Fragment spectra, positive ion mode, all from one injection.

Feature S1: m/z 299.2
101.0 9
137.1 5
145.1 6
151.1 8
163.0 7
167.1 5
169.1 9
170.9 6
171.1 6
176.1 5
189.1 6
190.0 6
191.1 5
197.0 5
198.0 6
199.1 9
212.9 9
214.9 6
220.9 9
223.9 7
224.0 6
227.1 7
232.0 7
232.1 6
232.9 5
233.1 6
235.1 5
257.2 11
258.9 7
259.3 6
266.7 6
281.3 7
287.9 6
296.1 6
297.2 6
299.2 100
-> Tentative composition C17H24NaO3+. Another ion of the same compound would help confirm this. Elutes at 5.0 min.

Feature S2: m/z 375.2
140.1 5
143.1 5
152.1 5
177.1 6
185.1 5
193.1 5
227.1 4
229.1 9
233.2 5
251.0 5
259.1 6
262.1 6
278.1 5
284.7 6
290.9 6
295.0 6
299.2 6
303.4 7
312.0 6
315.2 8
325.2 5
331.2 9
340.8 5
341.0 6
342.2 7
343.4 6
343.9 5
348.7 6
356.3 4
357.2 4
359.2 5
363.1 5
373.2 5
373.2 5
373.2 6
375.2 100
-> Tentative composition C20H32NaO5+. Another ion of the same compound would help confirm this. Elutes at 5.7 min.

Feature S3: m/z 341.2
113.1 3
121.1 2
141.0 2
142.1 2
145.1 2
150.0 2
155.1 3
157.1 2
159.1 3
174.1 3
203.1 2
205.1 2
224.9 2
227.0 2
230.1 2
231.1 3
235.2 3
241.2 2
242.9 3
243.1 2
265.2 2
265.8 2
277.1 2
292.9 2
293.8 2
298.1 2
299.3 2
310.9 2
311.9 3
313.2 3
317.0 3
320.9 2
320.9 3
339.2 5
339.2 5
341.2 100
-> Tentative composition C20H30NaO3+. Another ion of the same compound would help confirm this. Elutes at 6.8 min.

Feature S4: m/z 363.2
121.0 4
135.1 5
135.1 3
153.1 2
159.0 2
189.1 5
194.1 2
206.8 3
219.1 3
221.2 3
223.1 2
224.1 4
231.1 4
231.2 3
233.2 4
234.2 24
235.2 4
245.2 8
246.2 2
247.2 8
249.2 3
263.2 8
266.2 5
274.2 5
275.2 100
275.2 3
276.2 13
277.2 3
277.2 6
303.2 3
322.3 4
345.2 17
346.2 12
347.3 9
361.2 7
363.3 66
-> Ion C20H36NaO4+, likely [M+Na]+ of C20H36O4; structure open. (p = 0.91). Elutes at 7.9 min.

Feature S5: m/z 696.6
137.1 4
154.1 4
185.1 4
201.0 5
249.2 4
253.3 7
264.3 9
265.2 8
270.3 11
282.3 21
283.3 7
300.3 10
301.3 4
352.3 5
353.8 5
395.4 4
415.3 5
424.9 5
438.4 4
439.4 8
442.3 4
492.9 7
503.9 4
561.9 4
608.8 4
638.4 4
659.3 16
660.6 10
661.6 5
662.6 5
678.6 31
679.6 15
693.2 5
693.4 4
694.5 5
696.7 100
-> Probably Cer 43:1;O4, C43H85NO5, as [M+H]+. Elutes at 8.6 min.

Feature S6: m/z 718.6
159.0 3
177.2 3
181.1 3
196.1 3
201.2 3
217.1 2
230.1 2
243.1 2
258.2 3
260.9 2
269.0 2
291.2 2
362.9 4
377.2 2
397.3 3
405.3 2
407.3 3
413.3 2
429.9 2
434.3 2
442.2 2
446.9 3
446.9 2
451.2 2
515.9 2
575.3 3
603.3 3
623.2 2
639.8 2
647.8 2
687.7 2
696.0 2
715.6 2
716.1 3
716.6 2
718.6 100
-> Tentative composition C43H85NNaO5+. Another ion of the same compound would help confirm this. Elutes at 8.6 min.

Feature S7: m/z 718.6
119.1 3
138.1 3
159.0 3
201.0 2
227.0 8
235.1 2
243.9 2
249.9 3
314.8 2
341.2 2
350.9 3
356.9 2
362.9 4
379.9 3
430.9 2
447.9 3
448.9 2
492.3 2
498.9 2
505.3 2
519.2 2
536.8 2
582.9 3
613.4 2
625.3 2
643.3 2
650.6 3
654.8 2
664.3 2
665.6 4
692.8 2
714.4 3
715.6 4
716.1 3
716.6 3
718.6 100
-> Tentative composition C43H85NNaO5+. Another ion of the same compound would help confirm this. Elutes at 9.2 min.

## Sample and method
Organism or sample type: Cyanobacteria
MS platform: maXis
Preparation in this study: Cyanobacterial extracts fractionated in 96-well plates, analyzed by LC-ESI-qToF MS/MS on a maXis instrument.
Method: LC-ESI-qToF MS/MS, maXis
Project: Cyanobacteria
Accession: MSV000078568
